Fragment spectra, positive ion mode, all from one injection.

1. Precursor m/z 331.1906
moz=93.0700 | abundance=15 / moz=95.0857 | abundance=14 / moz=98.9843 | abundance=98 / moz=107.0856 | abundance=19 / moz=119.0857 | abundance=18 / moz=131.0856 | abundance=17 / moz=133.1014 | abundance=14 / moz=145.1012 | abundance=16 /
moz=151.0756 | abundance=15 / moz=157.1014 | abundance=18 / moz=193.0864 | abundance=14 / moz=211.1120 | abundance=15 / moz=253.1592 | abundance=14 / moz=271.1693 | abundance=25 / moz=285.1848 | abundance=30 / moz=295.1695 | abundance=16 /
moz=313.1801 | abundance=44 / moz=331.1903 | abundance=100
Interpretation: Composition C20H27O4+; not identified further. Confidence 1.00. It comes off at 557 s.

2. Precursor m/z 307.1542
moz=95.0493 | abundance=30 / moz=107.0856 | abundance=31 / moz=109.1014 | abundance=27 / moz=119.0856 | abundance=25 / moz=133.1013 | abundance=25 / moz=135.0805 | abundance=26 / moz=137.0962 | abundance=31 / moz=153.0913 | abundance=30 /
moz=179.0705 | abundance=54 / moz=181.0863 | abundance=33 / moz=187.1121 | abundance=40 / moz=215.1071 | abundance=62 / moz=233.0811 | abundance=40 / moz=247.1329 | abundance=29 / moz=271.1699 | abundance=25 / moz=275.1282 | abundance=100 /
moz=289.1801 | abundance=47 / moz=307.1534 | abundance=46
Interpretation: Likely formula C17H22O5 ([M+H]+, ion C17H23O5+). Confidence 0.90. It comes off at 559 s.

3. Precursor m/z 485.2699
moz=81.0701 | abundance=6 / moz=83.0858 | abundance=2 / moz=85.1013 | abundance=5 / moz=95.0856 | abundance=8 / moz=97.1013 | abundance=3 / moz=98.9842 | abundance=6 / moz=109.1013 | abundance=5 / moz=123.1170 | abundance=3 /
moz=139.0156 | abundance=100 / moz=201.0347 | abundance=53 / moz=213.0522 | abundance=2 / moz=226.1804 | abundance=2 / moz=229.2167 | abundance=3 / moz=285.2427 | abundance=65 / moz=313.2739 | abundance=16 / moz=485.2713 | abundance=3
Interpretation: Small ions: 109.1013 C8H13+, 95.0856 C7H11+, 81.0701 C6H9+. It comes off at 562 s.

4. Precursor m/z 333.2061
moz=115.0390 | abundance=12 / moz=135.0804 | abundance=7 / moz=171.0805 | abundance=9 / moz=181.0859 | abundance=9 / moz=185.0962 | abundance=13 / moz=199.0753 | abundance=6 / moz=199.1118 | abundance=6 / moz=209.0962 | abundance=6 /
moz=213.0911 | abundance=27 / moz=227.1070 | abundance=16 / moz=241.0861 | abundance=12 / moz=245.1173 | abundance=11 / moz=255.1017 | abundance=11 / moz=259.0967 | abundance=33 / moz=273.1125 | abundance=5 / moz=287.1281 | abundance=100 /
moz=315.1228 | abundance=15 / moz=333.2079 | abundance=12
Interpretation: Tentative composition C20H29O4+. Some main peaks are unassigned, so the spectrum may be mixed. It comes off at 563 s.

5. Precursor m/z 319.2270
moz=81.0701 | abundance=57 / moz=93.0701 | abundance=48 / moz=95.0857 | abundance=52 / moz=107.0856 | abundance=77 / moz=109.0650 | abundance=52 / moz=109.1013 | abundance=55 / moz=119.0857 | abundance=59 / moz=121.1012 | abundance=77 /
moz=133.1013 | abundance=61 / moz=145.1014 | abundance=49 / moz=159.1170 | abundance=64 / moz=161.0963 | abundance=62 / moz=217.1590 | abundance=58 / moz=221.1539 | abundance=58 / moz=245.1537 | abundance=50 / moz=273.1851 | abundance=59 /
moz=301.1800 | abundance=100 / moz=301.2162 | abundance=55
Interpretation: Composition C20H31O3+; not identified further. Confidence 1.00. It comes off at 565 s.

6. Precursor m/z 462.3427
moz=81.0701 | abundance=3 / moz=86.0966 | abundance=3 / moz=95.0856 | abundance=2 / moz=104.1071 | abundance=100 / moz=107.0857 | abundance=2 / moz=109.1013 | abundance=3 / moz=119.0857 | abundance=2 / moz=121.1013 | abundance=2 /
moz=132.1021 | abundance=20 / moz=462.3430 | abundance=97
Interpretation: Tentatively LDGCC 14:0, CCCCCCCCCCCCCC(=O)OCC(O)COC(OCC[N+](C)(C)C)C(=O)[O-] or a related isomer (C24H47NO7, [M+H]+). Confidence 0.66. It comes off at 574 s.
Candidates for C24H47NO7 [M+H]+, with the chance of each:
  LDGCC 14:0, CCCCCCCCCCCCCC(=O)OCC(O)COC(OCC[N+](C)(C)C)C(=O)[O-]: 44%
  none of these: 56%

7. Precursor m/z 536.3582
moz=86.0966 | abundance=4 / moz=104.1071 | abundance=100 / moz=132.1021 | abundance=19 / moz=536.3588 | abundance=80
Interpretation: Tentative composition C30H50NO7+. A better scan would help confirm this. Confidence 0.87. It comes off at 576 s.

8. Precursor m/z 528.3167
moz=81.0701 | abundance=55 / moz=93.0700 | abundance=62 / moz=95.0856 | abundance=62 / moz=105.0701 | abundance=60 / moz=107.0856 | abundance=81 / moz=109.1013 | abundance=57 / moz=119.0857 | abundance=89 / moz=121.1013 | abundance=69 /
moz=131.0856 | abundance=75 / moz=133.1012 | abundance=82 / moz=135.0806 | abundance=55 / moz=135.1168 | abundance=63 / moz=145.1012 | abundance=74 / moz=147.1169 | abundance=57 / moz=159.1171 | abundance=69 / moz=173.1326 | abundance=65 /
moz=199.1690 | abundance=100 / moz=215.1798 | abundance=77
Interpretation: Tentative composition C27H46NO9+. Confidence 0.60. It comes off at 577 s.

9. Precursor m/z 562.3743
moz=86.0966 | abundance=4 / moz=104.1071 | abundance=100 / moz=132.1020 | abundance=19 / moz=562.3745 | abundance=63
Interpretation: Tentatively LDGCC 22:6, CCC=CCC=CCC=CCC=CCC=CCC=CCCC(=O)OCC(O)COC(OCC[N+](C)(C)C)C(=O)[O-] or a related isomer (C32H51NO7, [M+H]+). Likely class: Glycerolipids. Confidence 0.67. It comes off at 588 s.
Candidates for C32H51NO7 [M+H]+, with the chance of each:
  LDGCC 22:6, CCC=CCC=CCC=CCC=CCC=CCC=CCCC(=O)OCC(O)COC(OCC[N+](C)(C)C)C(=O)[O-]: 67%
  CCC=CCC=CCC=CCC=CCC=CCC=CCCC(=O)OC(CO)COC(OCC[N+](C)(C)C)C(=O)[O-] (in silico): 3%
  none of these: 30%

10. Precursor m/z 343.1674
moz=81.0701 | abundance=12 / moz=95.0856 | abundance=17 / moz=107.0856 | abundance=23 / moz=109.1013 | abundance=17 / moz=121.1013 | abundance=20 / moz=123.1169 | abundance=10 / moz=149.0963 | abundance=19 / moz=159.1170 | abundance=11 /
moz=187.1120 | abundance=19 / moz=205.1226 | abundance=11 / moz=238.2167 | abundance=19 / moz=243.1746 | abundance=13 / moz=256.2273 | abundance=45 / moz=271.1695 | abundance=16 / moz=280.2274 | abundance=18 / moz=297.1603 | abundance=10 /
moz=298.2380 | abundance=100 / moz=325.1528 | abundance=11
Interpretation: Tentative composition C18H28ClO4+. Another ion of the same compound would help confirm this. It comes off at 598 s.

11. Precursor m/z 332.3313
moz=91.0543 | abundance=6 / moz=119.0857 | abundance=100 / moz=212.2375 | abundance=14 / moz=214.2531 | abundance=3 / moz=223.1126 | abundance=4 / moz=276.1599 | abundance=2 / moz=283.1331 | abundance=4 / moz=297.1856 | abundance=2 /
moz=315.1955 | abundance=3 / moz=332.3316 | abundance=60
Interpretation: [M]+ of C23H42N; probably dodecyl-[(4-ethylphenyl)methyl]-dimethylazanium, CCCCCCCCCCCC[N+](C)(C)Cc1ccc(CC)cc1 or a near isomer. Likely class: Benzene and substituted derivatives. Confidence 0.71. It comes off at 602 s.
Candidates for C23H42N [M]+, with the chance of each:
  dodecyl-[(4-ethylphenyl)methyl]-dimethylazanium, CCCCCCCCCCCC[N+](C)(C)Cc1ccc(CC)cc1: 71%
  none of these: 29%

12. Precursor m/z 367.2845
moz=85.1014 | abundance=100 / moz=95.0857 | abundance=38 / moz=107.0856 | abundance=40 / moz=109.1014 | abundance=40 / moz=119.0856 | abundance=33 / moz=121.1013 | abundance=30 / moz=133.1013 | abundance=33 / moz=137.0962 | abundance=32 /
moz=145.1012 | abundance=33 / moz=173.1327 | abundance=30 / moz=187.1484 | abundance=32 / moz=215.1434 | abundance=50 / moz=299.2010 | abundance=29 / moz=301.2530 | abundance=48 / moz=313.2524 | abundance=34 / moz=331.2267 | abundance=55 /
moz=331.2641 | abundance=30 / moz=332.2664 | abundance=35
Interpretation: Likely formula C22H38O4 ([M+H]+, ion C22H39O4+). Confidence 0.90. It comes off at 610 s.

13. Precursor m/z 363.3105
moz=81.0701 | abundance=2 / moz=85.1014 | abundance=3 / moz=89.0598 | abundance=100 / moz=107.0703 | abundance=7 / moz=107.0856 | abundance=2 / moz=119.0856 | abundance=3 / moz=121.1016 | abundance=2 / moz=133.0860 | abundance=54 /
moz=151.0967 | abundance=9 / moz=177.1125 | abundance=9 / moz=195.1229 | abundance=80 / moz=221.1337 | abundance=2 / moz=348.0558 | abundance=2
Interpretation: Tentatively 3,6,9,12-Tetraoxatetracosan-1-ol, CCCCCCCCCCCCOCCOCCOCCOCCO or a related isomer (C20H42O5, [M+H]+). Confidence 0.57. It comes off at 630 s.
Candidates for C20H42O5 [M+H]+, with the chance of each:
  3,6,9,12-Tetraoxatetracosan-1-ol, CCCCCCCCCCCCOCCOCCOCCOCCO: 30%
  2-[2-[2-[2-(3-methylundecoxy)ethoxy]ethoxy]ethoxy]ethanol, CCCCCCCCC(C)CCOCCOCCOCCOCCO: 3%
  none of these: 67%

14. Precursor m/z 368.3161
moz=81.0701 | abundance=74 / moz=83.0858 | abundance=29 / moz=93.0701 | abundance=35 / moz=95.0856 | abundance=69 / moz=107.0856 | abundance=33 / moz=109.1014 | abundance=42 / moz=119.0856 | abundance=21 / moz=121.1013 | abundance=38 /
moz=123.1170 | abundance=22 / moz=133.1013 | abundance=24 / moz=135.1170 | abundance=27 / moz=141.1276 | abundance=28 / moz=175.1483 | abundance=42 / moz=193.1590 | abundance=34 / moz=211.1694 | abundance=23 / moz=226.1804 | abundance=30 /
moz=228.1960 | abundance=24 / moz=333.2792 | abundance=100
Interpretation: Tentatively the lipid FA 20:1 amide of glycine (C22H41NO3, [M+H]+). Confidence 0.54. It comes off at 636 s.

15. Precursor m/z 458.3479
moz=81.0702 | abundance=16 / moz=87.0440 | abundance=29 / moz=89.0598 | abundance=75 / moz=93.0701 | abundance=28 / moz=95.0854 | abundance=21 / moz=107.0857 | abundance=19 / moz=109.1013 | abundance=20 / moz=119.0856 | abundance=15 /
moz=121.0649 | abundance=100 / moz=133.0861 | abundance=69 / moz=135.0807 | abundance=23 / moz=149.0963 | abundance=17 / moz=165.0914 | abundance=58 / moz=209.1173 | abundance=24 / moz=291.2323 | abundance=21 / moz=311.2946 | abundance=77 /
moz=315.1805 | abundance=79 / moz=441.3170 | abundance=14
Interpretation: Tentatively CCCCCCCCCc1ccc(OCCOCCOCCOCCOCCO)cc1 or a related isomer (C25H44O6, [M+NH4]+). Confidence 0.51. It comes off at 638 s.
Candidates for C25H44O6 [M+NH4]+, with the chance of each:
  CCCCCCCCCc1ccc(OCCOCCOCCOCCOCCO)cc1: 16%
  CCCCCCC(C)(C)c1ccc(OCCOCCOCCOCCOCCO)cc1: 4%
  none of these: 80%

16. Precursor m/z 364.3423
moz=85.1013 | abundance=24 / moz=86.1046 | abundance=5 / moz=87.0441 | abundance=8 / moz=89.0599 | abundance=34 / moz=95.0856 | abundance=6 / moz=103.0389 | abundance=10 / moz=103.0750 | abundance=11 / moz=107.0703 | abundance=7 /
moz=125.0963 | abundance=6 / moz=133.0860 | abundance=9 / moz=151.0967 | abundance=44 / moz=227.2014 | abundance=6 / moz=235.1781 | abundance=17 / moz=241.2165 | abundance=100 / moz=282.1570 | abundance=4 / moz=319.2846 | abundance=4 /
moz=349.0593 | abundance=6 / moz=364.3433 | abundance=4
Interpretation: Tentative composition C20H46NO4+. A better scan would help confirm this. It comes off at 642 s.

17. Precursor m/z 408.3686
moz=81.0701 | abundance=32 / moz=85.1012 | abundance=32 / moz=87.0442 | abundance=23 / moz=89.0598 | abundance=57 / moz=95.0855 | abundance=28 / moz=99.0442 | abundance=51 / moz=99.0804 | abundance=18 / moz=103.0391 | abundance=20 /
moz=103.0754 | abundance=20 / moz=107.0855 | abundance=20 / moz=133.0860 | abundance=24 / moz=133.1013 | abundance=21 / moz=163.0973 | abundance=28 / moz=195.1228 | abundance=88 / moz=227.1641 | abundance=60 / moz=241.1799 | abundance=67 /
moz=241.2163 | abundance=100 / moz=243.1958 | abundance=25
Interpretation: Likely formula C22H46O5 ([M+NH4]+, ion C22H50NO5+). A better scan would help confirm this. Confidence 0.84. It comes off at 642 s.
Candidates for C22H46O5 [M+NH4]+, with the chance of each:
  2-[2-[2-(2-tetradecoxyethoxy)ethoxy]ethoxy]ethanol, CCCCCCCCCCCCCCOCCOCCOCCOCCO: 27%
  none of these: 73%

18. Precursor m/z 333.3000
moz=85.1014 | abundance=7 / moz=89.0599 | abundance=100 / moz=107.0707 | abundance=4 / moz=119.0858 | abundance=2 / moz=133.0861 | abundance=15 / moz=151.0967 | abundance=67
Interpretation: Tentatively 2-[2-(2-tridecoxyethoxy)ethoxy]ethanol, CCCCCCCCCCCCCOCCOCCOCCO or a related isomer (C19H40O4, [M+H]+). Confidence 0.61. It comes off at 655 s.
Candidates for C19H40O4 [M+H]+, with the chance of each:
  2-[2-(2-tridecoxyethoxy)ethoxy]ethanol, CCCCCCCCCCCCCOCCOCCOCCO: 61%
  2-[2-[2-(11-methyldodecoxy)ethoxy]ethoxy]ethanol, CC(C)CCCCCCCCCCOCCOCCOCCO: 4%
  none of these: 35%

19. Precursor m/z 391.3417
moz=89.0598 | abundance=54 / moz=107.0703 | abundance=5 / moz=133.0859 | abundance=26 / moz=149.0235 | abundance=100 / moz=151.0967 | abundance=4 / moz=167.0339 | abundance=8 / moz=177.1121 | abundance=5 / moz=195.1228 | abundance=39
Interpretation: Composition C22H47O5+; not identified further. Likely class: Organooxygen compounds. Confidence 1.00. It comes off at 667 s.

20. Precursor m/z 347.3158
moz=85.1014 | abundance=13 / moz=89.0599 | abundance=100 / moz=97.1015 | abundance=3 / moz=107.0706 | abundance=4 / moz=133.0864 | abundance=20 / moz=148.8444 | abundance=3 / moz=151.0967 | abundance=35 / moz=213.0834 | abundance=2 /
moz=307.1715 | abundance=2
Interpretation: [M+H]+ of C20H42O4; probably 2-[2-(2-tetradecoxyethoxy)ethoxy]ethanol, CCCCCCCCCCCCCCOCCOCCOCCO or a near isomer. Likely class: Organooxygen compounds. Confidence 0.72. It comes off at 672 s.
Candidates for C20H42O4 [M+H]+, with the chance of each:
  2-[2-(2-tetradecoxyethoxy)ethoxy]ethanol, CCCCCCCCCCCCCCOCCOCCOCCO: 72%
  none of these: 28%

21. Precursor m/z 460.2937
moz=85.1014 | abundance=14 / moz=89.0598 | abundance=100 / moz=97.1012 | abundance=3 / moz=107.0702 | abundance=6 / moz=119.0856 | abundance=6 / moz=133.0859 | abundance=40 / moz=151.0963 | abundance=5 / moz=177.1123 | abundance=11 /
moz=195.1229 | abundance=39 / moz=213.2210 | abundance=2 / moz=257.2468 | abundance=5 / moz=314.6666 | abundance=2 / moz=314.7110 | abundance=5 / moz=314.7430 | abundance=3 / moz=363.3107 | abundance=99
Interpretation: [M+NH4]+ of C20H42O8S; probably CCCCCCCCCCCCOCCOCCOCCOCCOS(=O)(=O)O or a near isomer. Likely class: Organic sulfuric acids and derivatives. Confidence 0.75. It comes off at 712 s.
Candidates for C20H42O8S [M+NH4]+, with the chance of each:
  CCCCCCCCCCCCOCCOCCOCCOCCOS(=O)(=O)O: 75%
  none of these: 25%

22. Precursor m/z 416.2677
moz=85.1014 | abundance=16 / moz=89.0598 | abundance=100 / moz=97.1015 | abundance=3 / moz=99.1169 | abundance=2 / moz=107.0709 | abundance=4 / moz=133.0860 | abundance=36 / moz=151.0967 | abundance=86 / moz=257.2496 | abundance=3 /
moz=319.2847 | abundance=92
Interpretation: [M+NH4]+ of C18H38O7S; probably 2-[2-(2-dodecoxyethoxy)ethoxy]ethyl hydrogen sulfate, CCCCCCCCCCCCOCCOCCOCCOS(=O)(=O)O or a near isomer. Likely class: Organic sulfuric acids and derivatives. Confidence 0.70. It comes off at 716 s.
Candidates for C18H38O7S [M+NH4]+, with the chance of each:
  2-[2-(2-dodecoxyethoxy)ethoxy]ethyl hydrogen sulfate, CCCCCCCCCCCCOCCOCCOCCOS(=O)(=O)O: 70%
  none of these: 30%

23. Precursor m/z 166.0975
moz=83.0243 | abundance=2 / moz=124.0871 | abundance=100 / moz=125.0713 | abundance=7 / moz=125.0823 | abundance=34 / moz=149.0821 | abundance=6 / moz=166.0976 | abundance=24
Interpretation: Likely formula C8H11N3O ([M+H]+, ion C8H12N3O+). Confidence 0.88. It comes off at 716 s.
Candidates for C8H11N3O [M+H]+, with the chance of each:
  N-(2,5-dimethylpyrimidin-4-yl)acetamide, CC(=O)Nc1nc(C)ncc1C (in silico): 9%
  CC(=O)Nc1cnc(C)nc1C (in silico): 4%
  CC(=O)Nc1nc(C)cnc1C (in silico): 4%
  none of these: 83%

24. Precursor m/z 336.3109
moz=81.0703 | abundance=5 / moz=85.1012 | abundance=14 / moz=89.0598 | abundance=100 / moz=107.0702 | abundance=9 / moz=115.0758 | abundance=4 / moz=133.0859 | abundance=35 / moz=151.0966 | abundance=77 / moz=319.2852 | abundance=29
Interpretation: [M+NH4]+ of C18H38O4; probably Triethylene Glycol Monododecyl Ether, CCCCCCCCCCCCOCCOCCOCCO or a near isomer. Likely class: Organooxygen compounds. Confidence 0.72. It comes off at 716 s.
Candidates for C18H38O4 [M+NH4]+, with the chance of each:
  Triethylene Glycol Monododecyl Ether, CCCCCCCCCCCCOCCOCCOCCO: 72%
  2-[2-[2-(10-methylundecoxy)ethoxy]ethoxy]ethanol, CC(C)CCCCCCCCCOCCOCCOCCO: 6%
  2-[2-[2-(3-methylundecoxy)ethoxy]ethoxy]ethanol, CCCCCCCCC(C)CCOCCOCCOCCO: 5%
  2-[2-[2-(9-methylundecoxy)ethoxy]ethoxy]ethanol, CCC(C)CCCCCCCCOCCOCCOCCO: 4%
  2-[2-[2-(5-methylundecoxy)ethoxy]ethoxy]ethanol, CCCCCCC(C)CCCCOCCOCCOCCO: 3%
  none of these: 10%

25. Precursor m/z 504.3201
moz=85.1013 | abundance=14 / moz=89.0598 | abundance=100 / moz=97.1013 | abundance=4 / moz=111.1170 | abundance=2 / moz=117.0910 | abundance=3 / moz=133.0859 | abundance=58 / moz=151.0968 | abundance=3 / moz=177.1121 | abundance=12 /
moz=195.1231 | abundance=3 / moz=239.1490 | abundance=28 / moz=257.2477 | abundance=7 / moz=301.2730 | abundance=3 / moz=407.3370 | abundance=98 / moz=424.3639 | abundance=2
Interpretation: [M+NH4]+ of C22H46O9S; probably C12-alkyl-5-ethoxy-sulfate, CCCCCCCCCCCCOCCOCCOCCOCCOCCOS(=O)(=O)O or a near isomer. Likely class: Organic sulfuric acids and derivatives. Confidence 0.74. It comes off at 722 s.
Candidates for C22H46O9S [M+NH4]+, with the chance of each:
  C12-alkyl-5-ethoxy-sulfate, CCCCCCCCCCCCOCCOCCOCCOCCOCCOS(=O)(=O)O: 74%
  none of these: 26%

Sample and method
Source given for the study: Ocean Environmental Samples
Instrument: Q Exactive
Method: Q Exactive
Data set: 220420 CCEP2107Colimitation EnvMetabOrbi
Tags: Ocean
